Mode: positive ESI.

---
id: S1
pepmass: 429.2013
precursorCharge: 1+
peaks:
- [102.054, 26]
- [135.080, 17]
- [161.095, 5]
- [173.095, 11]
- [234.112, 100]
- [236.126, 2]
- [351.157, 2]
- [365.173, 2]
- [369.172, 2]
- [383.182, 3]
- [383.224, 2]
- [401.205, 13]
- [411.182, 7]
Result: Ion C23H29N2O6+, likely [M+H]+ of C23H28N2O6; structure open. Estimated probability 0.81. RT 379 s.
Chance of each structure for C23H28N2O6 [M+H]+: CC(C)(c1ccc(OCC(O)CNC=O)cc1)c1ccc(OCC2CNC(=O)O2)cc1 (in silico) (0.15) | something else (0.85)
Fragment ions: m/z 102.054 C4H8NO2+ | m/z 135.080 C9H11O+ | m/z 161.095 C11H13O+ | m/z 173.095 C12H13O+ | m/z 234.112 C13H16NO3+ (C10H13NO3 lost) | m/z 401.205 C22H29N2O5+ (CO lost)

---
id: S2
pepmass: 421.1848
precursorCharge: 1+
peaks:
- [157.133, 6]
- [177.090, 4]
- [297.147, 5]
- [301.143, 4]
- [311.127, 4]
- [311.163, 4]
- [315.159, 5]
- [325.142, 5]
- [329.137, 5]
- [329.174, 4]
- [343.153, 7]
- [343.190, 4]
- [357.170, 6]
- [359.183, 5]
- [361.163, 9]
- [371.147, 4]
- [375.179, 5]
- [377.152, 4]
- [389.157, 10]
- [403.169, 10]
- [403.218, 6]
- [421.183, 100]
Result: Ion C22H29O8+, likely [M+H]+ of C22H28O8; structure open. Estimated probability 0.84. RT 382 s.
Chance of each structure for C22H28O8 [M+H]+: COC1=C(OC)C(=O)C2(C)C(C1)CC1OC(=O)CC3(O)C(C)=C(OC)C(=O)C2C13C (0.15) | something else (0.85)
Fragment ions: m/z 177.090 C11H13O2+ | m/z 297.147 C19H21O3+ (C3H8O5 lost) | m/z 301.143 C18H21O4+ (C4H8O4 lost) | m/z 311.127 C19H19O4+ (C3H10O4 lost) | m/z 311.163 C20H23O3+ (C2H6O5 lost) | m/z 315.159 C19H23O4+ (C3H6O4 lost) | m/z 325.142 C20H21O4+ (C2H8O4 lost) | m/z 329.137 C19H21O5+ (C3H8O3 lost) | m/z 329.174 C20H25O4+ (C2H4O4 lost) | m/z 343.153 C20H23O5+ (C2H6O3 lost) | m/z 359.183 C21H27O5+ (CH2O3 lost) | m/z 361.163 C20H25O6+ (C2H4O2 lost) | m/z 371.147 C21H23O6+ (CH6O2 lost) | m/z 375.179 C21H27O6+ (CH2O2 lost) | m/z 389.157 C21H25O7+ (CH4O lost) | m/z 421.183 C22H29O8+ precursor

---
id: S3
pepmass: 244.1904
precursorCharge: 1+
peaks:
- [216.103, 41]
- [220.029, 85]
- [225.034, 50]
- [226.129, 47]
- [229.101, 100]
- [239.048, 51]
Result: The ion is C13H26NO3+. A better scan would help confirm this. RT 385 s.

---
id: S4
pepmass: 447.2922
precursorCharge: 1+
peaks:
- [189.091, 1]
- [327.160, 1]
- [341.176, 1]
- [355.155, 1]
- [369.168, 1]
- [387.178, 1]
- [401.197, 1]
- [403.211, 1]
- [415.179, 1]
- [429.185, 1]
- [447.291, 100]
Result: The ion is C21H44NaO8+. This ion alone may not settle the call. RT 388 s.

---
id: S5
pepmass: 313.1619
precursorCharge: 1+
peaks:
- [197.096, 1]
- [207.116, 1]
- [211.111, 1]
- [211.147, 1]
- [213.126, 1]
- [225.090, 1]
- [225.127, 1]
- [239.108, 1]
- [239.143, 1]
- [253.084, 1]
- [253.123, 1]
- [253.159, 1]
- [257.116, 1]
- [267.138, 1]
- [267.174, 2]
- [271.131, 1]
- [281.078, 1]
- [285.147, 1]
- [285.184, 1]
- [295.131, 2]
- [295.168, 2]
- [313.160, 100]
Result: Ion formula probably C14H26NaO6+. This ion alone may not settle the call. RT 390 s.

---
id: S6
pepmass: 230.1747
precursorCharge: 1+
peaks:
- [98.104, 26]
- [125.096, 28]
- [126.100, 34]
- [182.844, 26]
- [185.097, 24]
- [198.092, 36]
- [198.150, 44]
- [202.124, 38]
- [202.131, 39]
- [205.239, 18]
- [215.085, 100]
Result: Ion formula probably C12H24NO3+. RT 390 s.

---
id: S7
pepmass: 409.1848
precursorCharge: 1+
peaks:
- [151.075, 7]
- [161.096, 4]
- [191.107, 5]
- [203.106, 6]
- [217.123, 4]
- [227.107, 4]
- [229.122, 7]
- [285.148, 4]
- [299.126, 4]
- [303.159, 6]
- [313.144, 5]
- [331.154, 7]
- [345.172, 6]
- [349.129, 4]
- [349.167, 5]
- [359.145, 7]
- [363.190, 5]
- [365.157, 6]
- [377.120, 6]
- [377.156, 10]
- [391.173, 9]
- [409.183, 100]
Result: Ion formula probably C21H29O8+. RT 391 s.

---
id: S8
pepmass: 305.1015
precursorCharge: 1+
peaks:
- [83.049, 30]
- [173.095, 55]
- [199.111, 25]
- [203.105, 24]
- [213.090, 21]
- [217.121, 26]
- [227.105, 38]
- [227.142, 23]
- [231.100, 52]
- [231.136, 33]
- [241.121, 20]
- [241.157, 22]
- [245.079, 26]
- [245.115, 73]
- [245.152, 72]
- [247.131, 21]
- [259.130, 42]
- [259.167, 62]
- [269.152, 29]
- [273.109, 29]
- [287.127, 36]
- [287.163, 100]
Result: Probably not a sample metabolite as such: calcium adduct ion, CaC11H20N3O3Na+. Estimated probability 0.54. RT 391 s.

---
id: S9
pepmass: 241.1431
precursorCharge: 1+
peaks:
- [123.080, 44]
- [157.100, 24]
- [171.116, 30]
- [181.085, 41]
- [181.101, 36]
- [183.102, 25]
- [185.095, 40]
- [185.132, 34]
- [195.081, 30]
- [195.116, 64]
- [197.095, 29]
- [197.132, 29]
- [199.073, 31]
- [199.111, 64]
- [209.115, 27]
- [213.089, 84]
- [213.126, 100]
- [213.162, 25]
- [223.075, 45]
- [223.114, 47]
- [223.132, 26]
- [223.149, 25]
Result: Ion formula probably C13H21O4+. A better scan would help confirm this. RT 393 s.

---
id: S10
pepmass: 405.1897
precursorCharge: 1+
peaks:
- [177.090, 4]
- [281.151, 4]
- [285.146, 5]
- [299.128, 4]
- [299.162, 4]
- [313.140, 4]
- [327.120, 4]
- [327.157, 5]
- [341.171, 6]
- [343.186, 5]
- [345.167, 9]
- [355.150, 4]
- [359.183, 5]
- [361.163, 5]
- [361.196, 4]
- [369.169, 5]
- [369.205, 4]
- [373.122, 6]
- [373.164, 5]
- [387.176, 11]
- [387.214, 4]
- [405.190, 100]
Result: Ion C22H29O7+, likely [M+H]+ of C22H28O7; structure open. RT 394 s.

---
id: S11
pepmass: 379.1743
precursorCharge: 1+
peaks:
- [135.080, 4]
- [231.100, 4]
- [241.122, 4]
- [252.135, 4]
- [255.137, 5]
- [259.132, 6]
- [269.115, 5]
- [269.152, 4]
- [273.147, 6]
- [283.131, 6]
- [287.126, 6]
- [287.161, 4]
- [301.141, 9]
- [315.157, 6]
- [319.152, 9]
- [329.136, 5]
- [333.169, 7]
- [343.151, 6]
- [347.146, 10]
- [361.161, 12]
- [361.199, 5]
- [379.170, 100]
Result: Neutral losses: H2O to 361.161, CH4O to 347.146, CH2O2 to 333.169, C2H4O2 to 319.152. Small ions: 135.080 C9H11O+. RT 398 s.

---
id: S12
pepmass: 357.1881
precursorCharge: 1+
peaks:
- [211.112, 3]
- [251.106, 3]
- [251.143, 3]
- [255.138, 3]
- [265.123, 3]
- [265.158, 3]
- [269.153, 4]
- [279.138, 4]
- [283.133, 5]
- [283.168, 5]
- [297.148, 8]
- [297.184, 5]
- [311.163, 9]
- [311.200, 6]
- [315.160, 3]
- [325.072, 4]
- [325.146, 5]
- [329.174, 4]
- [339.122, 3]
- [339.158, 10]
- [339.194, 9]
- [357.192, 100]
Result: Unknown. RT 400 s.

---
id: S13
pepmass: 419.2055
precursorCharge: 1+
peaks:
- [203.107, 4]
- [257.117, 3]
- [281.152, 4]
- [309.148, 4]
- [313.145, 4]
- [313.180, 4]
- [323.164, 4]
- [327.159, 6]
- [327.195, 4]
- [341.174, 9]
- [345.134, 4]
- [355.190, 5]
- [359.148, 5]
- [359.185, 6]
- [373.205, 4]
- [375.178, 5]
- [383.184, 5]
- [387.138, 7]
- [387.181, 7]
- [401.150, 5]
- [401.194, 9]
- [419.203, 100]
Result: Ion formula probably C23H31O7+. RT 401 s.

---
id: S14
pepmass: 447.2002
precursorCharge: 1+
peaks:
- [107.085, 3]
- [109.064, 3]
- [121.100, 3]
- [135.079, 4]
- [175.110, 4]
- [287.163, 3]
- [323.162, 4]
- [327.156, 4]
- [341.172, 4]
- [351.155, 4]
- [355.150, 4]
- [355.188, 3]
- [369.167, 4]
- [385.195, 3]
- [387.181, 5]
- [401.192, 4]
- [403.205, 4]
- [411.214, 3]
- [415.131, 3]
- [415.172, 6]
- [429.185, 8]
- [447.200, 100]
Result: Ion formula probably C24H31O8+. Estimated probability 0.58. RT 406 s.
Fragment ions: m/z 107.085 C8H11+ | m/z 109.064 C7H9O+ | m/z 121.100 C9H13+ | m/z 135.079 C9H11O+ | m/z 175.110 C12H15O+ | m/z 287.163 C18H23O3+ (C6H8O5 lost) | m/z 323.162 C21H23O3+ (C3H8O5 lost) | m/z 341.172 C21H25O4+ (C3H6O4 lost) | m/z 355.188 C22H27O4+ (C2H4O4 lost) | m/z 369.167 C22H25O5+ (C2H6O3 lost) | m/z 415.172 C23H27O7+ (CH4O lost) | m/z 447.200 C24H31O8+ precursor

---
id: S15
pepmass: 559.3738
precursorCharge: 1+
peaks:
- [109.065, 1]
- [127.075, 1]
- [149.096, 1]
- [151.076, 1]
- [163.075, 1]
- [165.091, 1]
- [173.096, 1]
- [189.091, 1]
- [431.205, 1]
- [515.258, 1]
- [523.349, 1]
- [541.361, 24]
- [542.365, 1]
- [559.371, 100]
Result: Ion formula probably C32H51N2O6+. Estimated probability 0.57. RT 407 s.
Chance of each structure for C32H50N2O6 [M+H]+: CC1CC(C)CC(C)C(O)C(C#N)=CC=CCC(C2CCCC2C(=O)N2CCOCC2)OC(=O)CC(O)C(C)C1 (0.12) | CC1(C)CC(C(CC(=O)O)NC(=O)CON=C2C=C3CCC4C(CCC5(C)C4CCC5(C)O)C3(C)CC2)CCO1 (0.04) | something else (0.84)
Fragment ions: m/z 541.361 C32H49N2O5+ (H2O lost) | m/z 559.371 C32H51N2O6+ precursor

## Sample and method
Source given for the study: environmental samples
Mass spectrometer: LTQ Orbitrap Elite
This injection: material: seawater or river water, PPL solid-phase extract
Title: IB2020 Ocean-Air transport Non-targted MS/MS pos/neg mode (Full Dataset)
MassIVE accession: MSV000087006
